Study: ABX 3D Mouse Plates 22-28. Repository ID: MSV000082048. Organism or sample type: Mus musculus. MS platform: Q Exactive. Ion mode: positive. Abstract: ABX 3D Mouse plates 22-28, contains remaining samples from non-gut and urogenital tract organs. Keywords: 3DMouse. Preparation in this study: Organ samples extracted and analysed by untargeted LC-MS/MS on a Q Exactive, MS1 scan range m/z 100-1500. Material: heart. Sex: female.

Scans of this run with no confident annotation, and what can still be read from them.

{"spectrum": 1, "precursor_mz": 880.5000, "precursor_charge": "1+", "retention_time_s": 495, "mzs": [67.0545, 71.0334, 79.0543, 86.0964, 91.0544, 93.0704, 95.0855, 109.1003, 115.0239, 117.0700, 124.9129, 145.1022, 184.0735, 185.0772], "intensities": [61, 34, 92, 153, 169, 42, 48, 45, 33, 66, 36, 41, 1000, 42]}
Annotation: Fragments with one fitting formula: 117.0700 C9H9+, 91.0544 C7H7+, 86.0964 C5H12N+, 79.0543 C6H7+, 67.0545 C5H7+. Commonly read as 91.0544 (benzyl or tropylium), though other structures fit. No confident formula. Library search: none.

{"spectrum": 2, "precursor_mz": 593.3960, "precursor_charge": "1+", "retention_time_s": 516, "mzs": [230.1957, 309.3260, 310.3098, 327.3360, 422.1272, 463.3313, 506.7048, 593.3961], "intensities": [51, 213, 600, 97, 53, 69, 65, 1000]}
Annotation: Formula candidates: C36H53N2O5+ 0.11. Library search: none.

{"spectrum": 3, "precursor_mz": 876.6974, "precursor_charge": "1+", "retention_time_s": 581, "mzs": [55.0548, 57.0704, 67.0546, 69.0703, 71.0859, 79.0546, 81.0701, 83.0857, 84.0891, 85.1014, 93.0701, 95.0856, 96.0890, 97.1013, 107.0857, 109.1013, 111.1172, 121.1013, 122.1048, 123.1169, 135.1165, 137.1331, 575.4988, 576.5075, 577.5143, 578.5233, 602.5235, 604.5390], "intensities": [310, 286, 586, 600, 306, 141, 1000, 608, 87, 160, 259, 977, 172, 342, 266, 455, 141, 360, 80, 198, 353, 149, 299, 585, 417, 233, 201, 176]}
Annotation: Fragments with one fitting formula: 137.1331 C10H17+, 135.1165 C10H15+, 123.1169 C9H15+, 121.1013 C9H13+, 111.1172 C8H15+, 109.1013 C8H13+, 107.0857 C8H11+, 97.1013 C7H13+, 95.0856 C7H11+, 93.0701 C7H9+, 85.1014 C6H13+, 83.0857 C6H11+, 81.0701 C6H9+, 79.0546 C6H7+, 71.0859 C5H11+, 69.0703 C5H9+, 67.0546 C5H7+, 57.0704 C4H9+, 55.0548 C4H7+. No confident formula. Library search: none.

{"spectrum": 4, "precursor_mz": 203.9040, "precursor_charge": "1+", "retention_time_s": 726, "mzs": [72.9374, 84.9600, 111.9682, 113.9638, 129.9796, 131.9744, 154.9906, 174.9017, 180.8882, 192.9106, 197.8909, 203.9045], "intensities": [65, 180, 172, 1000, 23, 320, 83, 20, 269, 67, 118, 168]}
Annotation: Reads as inorganic or metal-containing ion. Confidence 0.80.
